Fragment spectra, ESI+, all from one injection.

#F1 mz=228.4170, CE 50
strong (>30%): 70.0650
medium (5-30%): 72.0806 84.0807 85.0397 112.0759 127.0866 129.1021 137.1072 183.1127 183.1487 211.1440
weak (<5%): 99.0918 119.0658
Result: No annotation. The spectrum may be mixed. Eluted at 9.0 min.

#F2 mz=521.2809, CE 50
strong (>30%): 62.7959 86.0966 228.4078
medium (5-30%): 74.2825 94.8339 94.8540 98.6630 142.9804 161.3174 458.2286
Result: The ion is C22H41N4O10+. Another ion of the same compound would help confirm this. Some main peaks are unassigned, so the spectrum may be mixed. Eluted at 9.0 min.

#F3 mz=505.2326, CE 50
strong (>30%): 56.0494 [C3H6N+] 70.0650 [C4H8N+] 86.0965 [C5H12N+] 181.0979 [C9H13N2O2+]
medium (5-30%): 61.9928 84.0447 [C4H6NO+] 116.8755 125.0714 [C6H9N2O+] 153.1015 [C8H13N2O+] 183.1489 [C10H19N2O+] 221.1284 [C12H17N2O2+] 222.7989 299.2744 358.1861 [C17H28NO7+]
Result: Best ion formula, uncertain: C21H37N4O8S+. (p = 0.68). Eluted at 9.0 min.

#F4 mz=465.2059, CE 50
strong (>30%): 394.1694 [C15H25N5NaO6+ (C3H5NO lost)] 465.2047 [precursor]
medium (5-30%): 72.0808 [C4H10N+] 173.1289 251.1112 [C9H16N4NaO3+] 257.3198 297.1161 [C10H18N4NaO5+] 311.2883
Result: Ion C18H30N6NaO7+, likely [M+Na]+ of C18H30N6O7; structure open. Likely class: Polypeptides. Another ion of the same compound would help confirm this. (p = 0.78). Eluted at 9.0 min.

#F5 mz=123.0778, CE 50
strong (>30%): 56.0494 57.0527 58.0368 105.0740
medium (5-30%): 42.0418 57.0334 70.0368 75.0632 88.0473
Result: Fragments with one fitting formula: 57.0334 C3H5O+, 56.0494 C3H6N+. The spectrum may be mixed. Eluted at 9.0 min.

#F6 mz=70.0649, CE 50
strong (>30%): 70.0650 [precursor]
weak (<5%): 41.0384 [C3H5+ (CH3N lost)] 43.0542 [C3H7+ (HCN lost)] 68.0493
Result: The ion is C4H8N+. Possibly formed in the source. (p = 0.99). Eluted at 9.0 min.

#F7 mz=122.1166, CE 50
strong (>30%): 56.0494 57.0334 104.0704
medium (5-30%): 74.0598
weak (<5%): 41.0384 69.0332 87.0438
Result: Not annotated. The spectrum may be mixed. Eluted at 9.0 min.

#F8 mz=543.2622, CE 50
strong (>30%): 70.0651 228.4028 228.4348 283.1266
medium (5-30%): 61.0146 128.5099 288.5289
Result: Best ion formula, uncertain: C22H40N4NaO10+. Another ion of the same compound would help confirm this. Some main peaks are unassigned, so the spectrum may be mixed. Eluted at 9.0 min.

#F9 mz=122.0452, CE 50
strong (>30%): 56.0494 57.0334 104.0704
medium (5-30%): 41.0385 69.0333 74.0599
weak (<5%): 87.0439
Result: Best ion formula, uncertain: C3H8NO4+. The spectrum may be mixed. Eluted at 9.1 min.

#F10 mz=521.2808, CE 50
strong (>30%): 70.0653 [C4H8N+] 78.0622 84.0809 [C5H10N+] 86.0967 [C5H12N+] 120.0816 [C8H10N+] 129.1018 [C6H13N2O+] 175.8749
Result: Likely Leu-Glu, CC(C)CC(N)C(=O)NC(CCC(=O)O)C(=O)O or a close isomer (C11H20N2O5, [2M+H]+). Likely class: Carboxylic acids and derivatives. Another ion of the same compound would help confirm this. (p = 0.77). Eluted at 9.1 min.

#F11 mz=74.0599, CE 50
strong (>30%): 56.0494 [C3H6N+ (H2O lost)] 57.0333 [C3H5O+ (NH3 lost)] 74.0599 [precursor]
Result: Ion C3H8NO+, likely [M+H]+ of C3H7NO; structure open. (p = 0.92). Eluted at 9.1 min.
Chance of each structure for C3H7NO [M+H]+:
0.23 Aminoacetone, CC(=O)CN
0.77 other

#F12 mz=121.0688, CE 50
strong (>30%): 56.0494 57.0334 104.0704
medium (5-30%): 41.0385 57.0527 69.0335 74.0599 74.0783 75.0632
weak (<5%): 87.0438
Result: Ion C4H10NO3+, likely [M+H]+ of C4H9NO3; structure open. Likely class: Carboxylic acids and derivatives. The selected precursor is its M+1 isotope peak. (p = 0.93). Eluted at 9.1 min.

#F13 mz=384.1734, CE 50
strong (>30%): 70.0650 [C4H8N+] 271.0900 [C9H16N2NaO6+] 340.1491 384.1745 [precursor]
medium (5-30%): 125.0707 [C6H9N2O+] 142.0471 [C4H9NNaO3+] 152.0314 [C5H7NNaO3+] 170.0421 [C5H9NNaO4+] 209.1283 [C11H17N2O2+] 227.0643 [C7H12N2NaO5+] 292.8067
Result: Tentatively Thr-Ile-Glu, CCC(C)C(NC(=O)C(N)C(C)O)C(=O)NC(CCC(=O)O)C(=O)O or a related isomer (C15H27N3O7, [M+Na]+). (p = 0.51). Eluted at 9.1 min.

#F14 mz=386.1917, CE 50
strong (>30%): 70.0650 [C4H8N+]
medium (5-30%): 60.0556 71.0683 72.0807 [C4H10N+] 84.0806 [C5H10N+] 86.0963 [C5H12N+] 175.1193 176.1219
weak (<5%): 87.1000 97.0284 116.0707 127.0867 130.0976 158.0925 168.1023 183.1499 [C10H19N2O+] 184.1519 369.2314
Result: Best ion formula, uncertain: C17H28N3O7+. The call may need more than this one scan. (p = 0.67) The spectrum may be mixed. Eluted at 9.1 min.

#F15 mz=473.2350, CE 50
strong (>30%): 70.0650 [C4H8N+] 187.1071 [C8H15N2O3+]
medium (5-30%): 74.0599 [C3H8NO+] 84.0448 [C4H6NO+] 101.0711 [C4H9N2O+] 127.0864 [C6H11N2O+] 155.0815 [C7H11N2O2+] 212.1070 [C14H14NO+] 244.1305
weak (<5%): 110.0605 [C6H8NO+] 141.0653 [C6H9N2O2+]
Result: Ion C19H33N6O8+, likely [M+H]+ of C19H32N6O8; structure open. Likely class: Polypeptides. (p = 0.85). Eluted at 9.1 min.

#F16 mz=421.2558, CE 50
strong (>30%): 70.0650 [C4H8N+] 72.0807 [C4H10N+] 120.0807 [C8H10N+] 175.1186 [C6H15N4O2+]
medium (5-30%): 55.0541 [C4H7+] 60.0556 112.0873 [C5H10N3+] 115.0869 [C5H11N2O+] 116.0708 [C5H10NO2+] 158.0925 [C6H12N3O2+] 190.0981 [C10H12N3O+] 219.1488 [C13H19N2O+] 305.1621 322.1879 [C15H24N5O3+ (C5H9NO lost)] 421.2541 [precursor]
weak (<5%): 130.0978 [C5H12N3O+] 172.9971 174.1352
Result: Tentatively Val-Phe-Arg, CC(C)C(N)C(=O)NC(Cc1ccccc1)C(=O)NC(CCCN=C(N)N)C(=O)O or a related isomer (C20H32N6O4, [M+H]+). Likely class: Polypeptides. (p = 0.70). Eluted at 9.1 min.
Chance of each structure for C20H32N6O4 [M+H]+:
0.70 Val-Phe-Arg, CC(C)C(N)C(=O)NC(Cc1ccccc1)C(=O)NC(CCCN=C(N)N)C(=O)O
0.30 other

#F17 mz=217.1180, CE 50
strong (>30%): 70.0650 [C4H8N+]
weak (<5%): 217.1181 [precursor]
Result: Ion C9H17N2O4+, likely [M+H]+ of C9H16N2O4; structure open. Likely class: Carboxylic acids and derivatives. This scan alone may not settle the call. (p = 0.93). Eluted at 9.1 min.
Chance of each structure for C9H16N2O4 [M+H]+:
0.42 prolylthreonine, CC(O)C(NC(=O)C1CCCN1)C(=O)O
0.04 H-thr-pro-oh, CC(O)C(N)C(=O)N1CCCC1C(=O)O
0.54 other

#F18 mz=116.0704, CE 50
strong (>30%): 70.0650 [C4H8N+ pyrrolinium (proline/pyrrolidine immonium)]
medium (5-30%): 116.0705 [precursor]
Result: [M+H]+ of C5H9NO2: Proline, O=C(O)C1CCCN1. Likely class: Carboxylic acids and derivatives. This scan alone may not settle the call. (p = 0.90). Eluted at 9.1 min.
Chance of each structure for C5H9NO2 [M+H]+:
0.90 Proline, O=C(O)C1CCCN1
0.10 other

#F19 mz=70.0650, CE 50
strong (>30%): 70.0651 [precursor]
weak (<5%): 41.0383 [C3H5+ (CH3N lost)] 43.0542 [C3H7+ (HCN lost)] 68.0495
Result: The ion is C4H8N+. (p = 0.99). Eluted at 9.1 min.

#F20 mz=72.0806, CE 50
strong (>30%): 55.0541 [C4H7+ (NH3 lost)] 72.0807 [precursor]
medium (5-30%): 57.0572
Result: The ion is C4H10N+. Possibly formed in the source. (p = 1.00). Eluted at 9.1 min.

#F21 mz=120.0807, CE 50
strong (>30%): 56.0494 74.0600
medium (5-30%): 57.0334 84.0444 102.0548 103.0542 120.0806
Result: The ion is C8H10N+. Possibly formed in the source. Some main peaks are unassigned, so the spectrum may be mixed. The spectrum may be mixed. Eluted at 9.1 min.

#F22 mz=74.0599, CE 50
strong (>30%): 56.0494 [C3H6N+ (H2O lost)] 57.0334 [C3H5O+ (NH3 lost)] 74.0599 [precursor]
Result: Ion C3H8NO+, likely [M+H]+ of C3H7NO; structure open. (p = 0.92). Eluted at 9.1 min.
Chance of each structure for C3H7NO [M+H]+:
0.23 Aminoacetone, CC(=O)CN
0.77 other

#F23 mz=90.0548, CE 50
strong (>30%): 44.0494 [C2H6N+ (CH2O2 lost)]
medium (5-30%): 90.0547 [precursor]
Result: Ion C3H8NO2+, likely [M+H]+ of C3H7NO2; structure open. Likely class: Carboxylic acids and derivatives. This scan alone may not settle the call. (p = 0.92). Eluted at 9.1 min.
Chance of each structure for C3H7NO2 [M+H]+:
0.46 Alanine, CC(N)C(=O)O
0.12 Sarcosine, CNCC(=O)O
0.42 other

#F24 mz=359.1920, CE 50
strong (>30%): 84.0807 [C5H10N+] 129.1022 [C6H13N2O+]
medium (5-30%): 72.0807 [C4H10N+] 86.0965 [C5H12N+] 183.1491 [C10H19N2O+]
weak (<5%): 86.0600 [C4H8NO+] 101.1073 [C5H13N2+]
Result: Ion C15H27N4O6+, likely [M+H]+ of C15H26N4O6; structure open. (p = 0.71) The spectrum may be mixed. Eluted at 9.1 min.

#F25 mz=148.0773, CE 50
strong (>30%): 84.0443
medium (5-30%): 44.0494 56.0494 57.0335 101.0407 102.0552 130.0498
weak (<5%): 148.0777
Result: Fragments with one fitting formula: 57.0335 C3H5O+, 56.0494 C3H6N+, 44.0494 C2H6N+. The spectrum may be mixed. Eluted at 9.2 min.

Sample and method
Acquired on: Thermo Orbitrap Exploris 240
Sample: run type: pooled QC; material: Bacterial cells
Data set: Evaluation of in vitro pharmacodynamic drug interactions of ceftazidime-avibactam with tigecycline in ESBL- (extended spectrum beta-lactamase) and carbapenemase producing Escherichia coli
